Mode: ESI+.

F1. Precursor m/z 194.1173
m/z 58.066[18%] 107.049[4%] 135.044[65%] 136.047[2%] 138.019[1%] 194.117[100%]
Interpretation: Tentatively (4-carboxyphenyl)methyl-trimethylazanium, C[N+](C)(C)Cc1ccc(C(=O)O)cc1 or a related isomer (C11H16NO2, [M]+). Confidence 0.52. Elutes at 1.1 min.
Peaks:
58.066 = C3H8N+
107.049 = C7H7O+
135.044 = C8H7O2+
194.117 = C11H16NO2+ precursor
Possible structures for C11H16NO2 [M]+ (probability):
(4-carboxyphenyl)methyl-trimethylazanium, C[N+](C)(C)Cc1ccc(C(=O)O)cc1, p=0.40
(3-carboxyphenyl)methyl-trimethylazanium, C[N+](C)(C)Cc1cccc(C(=O)O)c1, p=0.06
not listed, p=0.54

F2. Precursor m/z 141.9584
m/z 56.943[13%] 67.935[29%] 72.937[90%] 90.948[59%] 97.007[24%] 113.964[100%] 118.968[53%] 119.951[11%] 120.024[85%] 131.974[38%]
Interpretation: Reads as inorganic or metal-containing ion. Confidence 0.80. Elutes at 1.1 min.

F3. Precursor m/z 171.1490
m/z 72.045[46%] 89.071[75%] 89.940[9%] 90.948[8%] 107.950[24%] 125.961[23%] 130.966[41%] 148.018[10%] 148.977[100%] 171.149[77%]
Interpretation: Tentative composition C9H19N2O+. Elutes at 1.2 min.

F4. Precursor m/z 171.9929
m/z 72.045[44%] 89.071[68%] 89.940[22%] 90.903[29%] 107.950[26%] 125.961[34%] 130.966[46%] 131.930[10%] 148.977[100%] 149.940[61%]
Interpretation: Reads as inorganic or metal-containing ion. Confidence 0.80. Elutes at 1.2 min.

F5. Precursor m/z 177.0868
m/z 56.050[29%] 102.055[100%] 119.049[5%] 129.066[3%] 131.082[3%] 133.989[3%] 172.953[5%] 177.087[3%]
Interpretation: Likely Ethylenediaminediacetic acid, O=C(O)CNCCNCC(=O)O (C6H12N2O4, [M+H]+). Likely class: Carboxylic acids and derivatives. Confidence 0.71. Elutes at 1.2 min.
Peaks:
56.050 = C3H6N+
102.055 = C4H8NO2+
177.087 = C6H13N2O4+ precursor
Possible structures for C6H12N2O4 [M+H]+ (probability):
Ethylenediaminediacetic acid, O=C(O)CNCCNCC(=O)O, p=0.71
2-[2-aminoethyl(carboxymethyl)amino]acetic acid, NCCN(CC(=O)O)CC(=O)O, p=0.11
not listed, p=0.18

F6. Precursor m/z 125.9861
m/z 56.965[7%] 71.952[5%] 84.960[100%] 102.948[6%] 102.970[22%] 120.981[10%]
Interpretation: Likely calcium adduct ion: CaC3H4NO2+. Confidence 0.65. Elutes at 1.3 min.

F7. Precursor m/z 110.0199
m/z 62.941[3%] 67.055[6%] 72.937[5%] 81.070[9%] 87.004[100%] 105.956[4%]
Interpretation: Likely magnesium adduct ion: MgC2H4N3O+. This scan alone may not settle the call. Confidence 0.90. Elutes at 1.3 min.

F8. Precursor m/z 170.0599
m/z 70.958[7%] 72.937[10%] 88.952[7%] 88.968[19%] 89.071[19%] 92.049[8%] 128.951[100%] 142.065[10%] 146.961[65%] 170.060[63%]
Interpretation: Ion formula C11H8NO+; adduct and structure open. Some main peaks are unassigned, so the spectrum may be mixed. Elutes at 1.4 min.

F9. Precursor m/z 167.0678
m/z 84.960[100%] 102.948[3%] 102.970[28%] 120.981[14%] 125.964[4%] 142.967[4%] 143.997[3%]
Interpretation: Reads as inorganic or metal-containing ion. Confidence 0.80. Elutes at 1.4 min.

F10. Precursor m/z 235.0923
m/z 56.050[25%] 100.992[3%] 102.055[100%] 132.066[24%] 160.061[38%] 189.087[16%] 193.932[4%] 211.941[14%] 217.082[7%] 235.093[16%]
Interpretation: Likely Ethylenediaminetriacetic acid, O=C(O)CNCCN(CC(=O)O)CC(=O)O (C8H14N2O6, [M+H]+). Likely class: Carboxylic acids and derivatives. Confidence 0.70. Elutes at 1.5 min.
Peaks:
56.050 = C3H6N+
102.055 = C4H8NO2+
132.066 = C5H10NO3+
160.061 = C6H10NO4+
189.087 = C7H13N2O4+
217.082 = C8H13N2O5+
235.093 = C8H15N2O6+ precursor
Possible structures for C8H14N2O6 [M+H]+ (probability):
Ethylenediaminetriacetic acid, O=C(O)CNCCN(CC(=O)O)CC(=O)O, p=0.70
not listed, p=0.30

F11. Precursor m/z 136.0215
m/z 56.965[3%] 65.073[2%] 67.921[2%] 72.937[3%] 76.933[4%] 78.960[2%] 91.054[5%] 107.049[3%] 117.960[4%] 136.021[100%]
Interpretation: Reads as inorganic or metal-containing ion. This scan alone may not settle the call. Confidence 0.78. Elutes at 1.5 min.

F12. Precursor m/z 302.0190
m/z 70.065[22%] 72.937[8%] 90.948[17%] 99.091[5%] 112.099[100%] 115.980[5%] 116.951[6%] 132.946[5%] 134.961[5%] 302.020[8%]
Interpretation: Fragments with one fitting formula: 99.091 C5H11N2+, 70.065 C4H8N+. Elutes at 1.6 min.

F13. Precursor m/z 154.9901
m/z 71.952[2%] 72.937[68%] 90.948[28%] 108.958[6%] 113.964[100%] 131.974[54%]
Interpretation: Reads as inorganic or metal-containing ion. Confidence 0.80. Elutes at 1.6 min.

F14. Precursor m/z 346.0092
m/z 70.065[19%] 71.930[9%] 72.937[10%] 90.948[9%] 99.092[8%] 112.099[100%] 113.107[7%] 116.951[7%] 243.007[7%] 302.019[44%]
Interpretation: Losses from the precursor: CO2 to 302.019. Fragments with one fitting formula: 113.107 C6H13N2+, 99.092 C5H11N2+, 70.065 C4H8N+. Elutes at 1.6 min.

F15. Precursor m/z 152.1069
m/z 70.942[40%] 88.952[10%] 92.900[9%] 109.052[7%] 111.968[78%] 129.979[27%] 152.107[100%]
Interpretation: Reads as inorganic or metal-containing ion. Confidence 0.80. Elutes at 1.6 min.

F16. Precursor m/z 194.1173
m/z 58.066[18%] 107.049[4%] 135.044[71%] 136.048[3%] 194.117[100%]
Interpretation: Tentatively (4-carboxyphenyl)methyl-trimethylazanium, C[N+](C)(C)Cc1ccc(C(=O)O)cc1 or a related isomer (C11H16NO2, [M]+). Confidence 0.52. Elutes at 1.6 min.
Peaks:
58.066 = C3H8N+
107.049 = C7H7O+
135.044 = C8H7O2+
194.117 = C11H16NO2+ precursor
Possible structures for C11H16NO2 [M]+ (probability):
(4-carboxyphenyl)methyl-trimethylazanium, C[N+](C)(C)Cc1ccc(C(=O)O)cc1, p=0.40
(3-carboxyphenyl)methyl-trimethylazanium, C[N+](C)(C)Cc1cccc(C(=O)O)c1, p=0.06
not listed, p=0.54

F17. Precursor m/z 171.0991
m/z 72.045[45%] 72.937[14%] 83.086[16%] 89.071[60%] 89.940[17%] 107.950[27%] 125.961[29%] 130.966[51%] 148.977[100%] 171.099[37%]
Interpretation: Unassigned. Elutes at 1.6 min.

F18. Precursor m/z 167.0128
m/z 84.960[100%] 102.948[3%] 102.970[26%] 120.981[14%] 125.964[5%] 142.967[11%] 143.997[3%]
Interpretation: Reads as inorganic or metal-containing ion. Confidence 0.80. Elutes at 1.6 min.

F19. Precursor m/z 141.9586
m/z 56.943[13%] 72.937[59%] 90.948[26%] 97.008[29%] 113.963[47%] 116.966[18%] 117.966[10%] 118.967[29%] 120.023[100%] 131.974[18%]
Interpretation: Reads as inorganic or metal-containing ion. Confidence 0.80. Elutes at 1.7 min.

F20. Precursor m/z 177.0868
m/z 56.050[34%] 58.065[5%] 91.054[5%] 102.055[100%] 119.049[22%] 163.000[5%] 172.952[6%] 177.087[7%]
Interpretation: Likely Ethylenediaminediacetic acid, O=C(O)CNCCNCC(=O)O (C6H12N2O4, [M+H]+). Likely class: Carboxylic acids and derivatives. Confidence 0.71. Elutes at 1.8 min.
Peaks:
56.050 = C3H6N+
58.065 = C3H8N+
102.055 = C4H8NO2+
177.087 = C6H13N2O4+ precursor
Possible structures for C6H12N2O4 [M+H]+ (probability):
Ethylenediaminediacetic acid, O=C(O)CNCCNCC(=O)O, p=0.71
2-[2-aminoethyl(carboxymethyl)amino]acetic acid, NCCN(CC(=O)O)CC(=O)O, p=0.11
not listed, p=0.18

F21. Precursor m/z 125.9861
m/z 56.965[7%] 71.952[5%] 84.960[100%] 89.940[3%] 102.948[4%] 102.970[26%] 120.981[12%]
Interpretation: Likely calcium adduct ion: CaC3H4NO2+. Confidence 0.65. Elutes at 1.8 min.

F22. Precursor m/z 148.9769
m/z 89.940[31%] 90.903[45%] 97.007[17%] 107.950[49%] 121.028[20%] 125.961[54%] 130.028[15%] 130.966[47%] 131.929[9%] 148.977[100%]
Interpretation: Reads as inorganic or metal-containing ion. Confidence 0.80. Elutes at 1.8 min.

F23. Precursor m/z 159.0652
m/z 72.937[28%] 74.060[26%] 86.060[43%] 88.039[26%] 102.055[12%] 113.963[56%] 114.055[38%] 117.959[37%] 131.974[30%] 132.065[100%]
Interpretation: Reads as inorganic or metal-containing ion. This scan alone may not settle the call. Confidence 0.78. Elutes at 1.8 min.

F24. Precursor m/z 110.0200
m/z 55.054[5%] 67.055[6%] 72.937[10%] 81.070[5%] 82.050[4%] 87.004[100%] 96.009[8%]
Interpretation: Likely magnesium adduct ion: MgC2H4N3O+. This scan alone may not settle the call. Confidence 0.90. Elutes at 1.8 min.

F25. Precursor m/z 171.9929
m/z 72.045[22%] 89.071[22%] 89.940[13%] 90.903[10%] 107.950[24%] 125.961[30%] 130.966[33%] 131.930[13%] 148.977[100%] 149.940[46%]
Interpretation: Reads as inorganic or metal-containing ion. Confidence 0.80. Elutes at 1.9 min.

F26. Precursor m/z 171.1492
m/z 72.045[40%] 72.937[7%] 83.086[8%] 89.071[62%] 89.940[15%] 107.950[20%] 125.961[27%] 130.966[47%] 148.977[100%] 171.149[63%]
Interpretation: Tentative composition C9H19N2O+. Some main peaks are unassigned, so the spectrum may be mixed. Elutes at 1.9 min.

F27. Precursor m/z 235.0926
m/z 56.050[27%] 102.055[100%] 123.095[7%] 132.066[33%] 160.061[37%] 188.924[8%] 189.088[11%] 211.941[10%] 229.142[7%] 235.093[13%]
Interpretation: Tentatively Ethylenediaminetriacetic acid, O=C(O)CNCCN(CC(=O)O)CC(=O)O (C8H14N2O6, [M+H]+). Likely class: Carboxylic acids and derivatives. Confidence 0.69. Elutes at 2.0 min.
Peaks:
56.050 = C3H6N+
102.055 = C4H8NO2+
132.066 = C5H10NO3+
160.061 = C6H10NO4+
189.088 = C7H13N2O4+
235.093 = C8H15N2O6+ precursor
Possible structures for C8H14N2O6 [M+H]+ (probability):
Ethylenediaminetriacetic acid, O=C(O)CNCCN(CC(=O)O)CC(=O)O, p=0.69
not listed, p=0.31

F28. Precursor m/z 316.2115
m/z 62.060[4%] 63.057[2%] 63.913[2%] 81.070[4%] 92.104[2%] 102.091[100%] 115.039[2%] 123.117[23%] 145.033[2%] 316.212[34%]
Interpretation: Likely formula C16H29NO5 ([M+H]+, ion C16H30NO5+). Likely class: Fatty Acyls. Confidence 0.89. Elutes at 2.0 min.
Peaks:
62.060 = C2H8NO+
81.070 = C6H9+
102.091 = C5H12NO+
123.117 = C9H15+
316.212 = C16H30NO5+ precursor
Possible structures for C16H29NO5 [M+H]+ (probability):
COC(=O)CCC(=O)OCCN1C(C)(C)CC(O)CC1(C)C, p=0.11
CC1(C)CC(OC(=O)CCCC(=O)O)CC(C)(C)N1CCO (in silico), p=0.03
COC(=O)CCC(=O)OC1CC(C)(C)N(CCO)C(C)(C)C1 (in silico), p=0.03
not listed, p=0.83

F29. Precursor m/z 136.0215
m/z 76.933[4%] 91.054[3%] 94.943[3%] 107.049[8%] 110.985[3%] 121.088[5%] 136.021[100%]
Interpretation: Reads as inorganic or metal-containing ion. This scan alone may not settle the call. Confidence 0.78. Elutes at 2.0 min.

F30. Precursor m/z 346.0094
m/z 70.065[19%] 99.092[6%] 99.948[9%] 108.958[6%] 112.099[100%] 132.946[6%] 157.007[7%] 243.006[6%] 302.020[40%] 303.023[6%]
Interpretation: Losses from the precursor: CO2 to 302.020. Fragments with one fitting formula: 99.092 C5H11N2+, 70.065 C4H8N+. Elutes at 2.1 min.

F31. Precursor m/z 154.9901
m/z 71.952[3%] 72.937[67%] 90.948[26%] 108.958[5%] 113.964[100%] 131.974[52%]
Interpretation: Reads as inorganic or metal-containing ion. Confidence 0.80. Elutes at 2.1 min.

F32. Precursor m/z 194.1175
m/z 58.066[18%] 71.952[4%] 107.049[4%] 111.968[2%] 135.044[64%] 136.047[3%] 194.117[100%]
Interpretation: Tentatively (4-carboxyphenyl)methyl-trimethylazanium, C[N+](C)(C)Cc1ccc(C(=O)O)cc1 or a related isomer (C11H16NO2, [M]+). Confidence 0.52. Elutes at 2.1 min.
Peaks:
58.066 = C3H8N+
107.049 = C7H7O+
135.044 = C8H7O2+
194.117 = C11H16NO2+ precursor
Possible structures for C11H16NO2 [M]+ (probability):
(4-carboxyphenyl)methyl-trimethylazanium, C[N+](C)(C)Cc1ccc(C(=O)O)cc1, p=0.40
(3-carboxyphenyl)methyl-trimethylazanium, C[N+](C)(C)Cc1cccc(C(=O)O)c1, p=0.06
not listed, p=0.54

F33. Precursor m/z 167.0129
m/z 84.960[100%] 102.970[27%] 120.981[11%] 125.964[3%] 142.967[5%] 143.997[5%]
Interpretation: Reads as inorganic or metal-containing ion. Confidence 0.80. Elutes at 2.2 min.

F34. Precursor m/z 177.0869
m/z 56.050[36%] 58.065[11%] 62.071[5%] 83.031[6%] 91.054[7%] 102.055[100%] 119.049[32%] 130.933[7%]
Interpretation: Likely Ethylenediaminediacetic acid, O=C(O)CNCCNCC(=O)O (C6H12N2O4, [M+H]+). Likely class: Carboxylic acids and derivatives. Confidence 0.70. Elutes at 2.3 min.
Peaks:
56.050 = C3H6N+
58.065 = C3H8N+
102.055 = C4H8NO2+
Possible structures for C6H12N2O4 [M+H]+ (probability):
Ethylenediaminediacetic acid, O=C(O)CNCCNCC(=O)O, p=0.70
2-[2-aminoethyl(carboxymethyl)amino]acetic acid, NCCN(CC(=O)O)CC(=O)O, p=0.11
not listed, p=0.19

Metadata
Organism or sample type: Homo sapiens
Mass spectrometer: Q Exactive
Preparation in this study: Plasma extracted with methanol-water (4:1) with sulfa-drug internal standards; reverse-phase C18 LC-MS/MS on Q Exactive, positive electrospray.
Time: Visit2
Extract: methanol-water (4:1)
Sampling clock time: 5:20
Method: C18 positive mode Q Exactive
Material: blood plasma
Clinical group: sleep deprivation
Data set: ONR Primary - Human-Plasma
Tags: GNPS, metabolomics, sleep, humans
MassIVE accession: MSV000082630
